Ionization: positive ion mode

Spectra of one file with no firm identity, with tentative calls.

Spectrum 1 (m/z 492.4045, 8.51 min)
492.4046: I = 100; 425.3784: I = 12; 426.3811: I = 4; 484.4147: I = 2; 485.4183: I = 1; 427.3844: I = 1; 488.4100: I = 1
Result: Composition C30H54NO4+; not identified further. A better scan would help confirm this.

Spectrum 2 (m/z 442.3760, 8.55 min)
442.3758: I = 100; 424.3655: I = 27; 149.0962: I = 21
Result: Composition C30H49O2+; not identified further. The selected precursor is its M+1 isotope peak.

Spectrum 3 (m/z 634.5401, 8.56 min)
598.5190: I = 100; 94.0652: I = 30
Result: Composition C39H72NO5+; not identified further. A better scan would help confirm this.
Fragment ions: 598.5190 C39H68NO3+ (2 H2O lost) | 94.0652 C6H8N+

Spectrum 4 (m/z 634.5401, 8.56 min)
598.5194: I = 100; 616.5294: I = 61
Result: Composition C39H72NO5+; not identified further.
Fragment ions: 616.5294 C39H70NO4+ (H2O lost) | 598.5194 C39H68NO3+ (2 H2O lost)

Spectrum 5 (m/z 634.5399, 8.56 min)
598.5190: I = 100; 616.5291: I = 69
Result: Composition C39H72NO5+; not identified further.
Fragment ions: 616.5291 C39H70NO4+ (H2O lost) | 598.5190 C39H68NO3+ (2 H2O lost)

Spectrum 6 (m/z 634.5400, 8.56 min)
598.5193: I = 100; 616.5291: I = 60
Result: Composition C39H72NO5+; not identified further.
Fragment ions: 616.5291 C39H70NO4+ (H2O lost) | 598.5193 C39H68NO3+ (2 H2O lost)

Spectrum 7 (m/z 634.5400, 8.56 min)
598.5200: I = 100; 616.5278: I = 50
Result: Composition C39H72NO5+; not identified further.
Fragment ions: 598.5200 C39H68NO3+ (2 H2O lost)

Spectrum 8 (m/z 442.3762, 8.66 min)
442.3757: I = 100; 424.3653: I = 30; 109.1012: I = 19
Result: Composition C30H49O2+; not identified further. The selected precursor is its M+1 isotope peak.

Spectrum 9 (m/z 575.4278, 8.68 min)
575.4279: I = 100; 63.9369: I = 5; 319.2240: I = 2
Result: Composition C33H60NaO6+; not identified further. This ion alone may not settle the call.

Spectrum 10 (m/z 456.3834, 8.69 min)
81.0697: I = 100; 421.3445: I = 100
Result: Composition C30H50NO2+; not identified further. This ion alone may not settle the call.
Fragment ions: 81.0697 C6H9+

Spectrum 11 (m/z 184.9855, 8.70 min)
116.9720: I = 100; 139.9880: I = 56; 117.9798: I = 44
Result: Reads as inorganic or metal-containing ion. A better scan would help confirm this.

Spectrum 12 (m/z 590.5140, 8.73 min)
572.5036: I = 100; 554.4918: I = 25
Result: Composition C37H68NO4+; not identified further.
Fragment ions: 572.5036 C37H66NO3+ (H2O lost) | 554.4918 C37H64NO2+ (2 H2O lost)

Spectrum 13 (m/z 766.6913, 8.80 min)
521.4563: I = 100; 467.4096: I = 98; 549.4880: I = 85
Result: Best ion formula, uncertain: C47H92NO6+.
Fragment ions: 549.4880 C35H65O4+ | 521.4563 C33H61O4+ | 467.4096 C29H55O4+

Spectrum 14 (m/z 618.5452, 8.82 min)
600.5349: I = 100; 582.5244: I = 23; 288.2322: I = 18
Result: Likely formula C39H71NO4 ([M+H]+, ion C39H72NO4+).
Fragment ions: 600.5349 C39H70NO3+ (H2O lost) | 582.5244 C39H68NO2+ (2 H2O lost) | 288.2322 C19H30NO+

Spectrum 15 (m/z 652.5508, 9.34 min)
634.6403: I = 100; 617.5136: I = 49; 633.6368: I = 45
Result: Reads as inorganic or metal-containing ion.
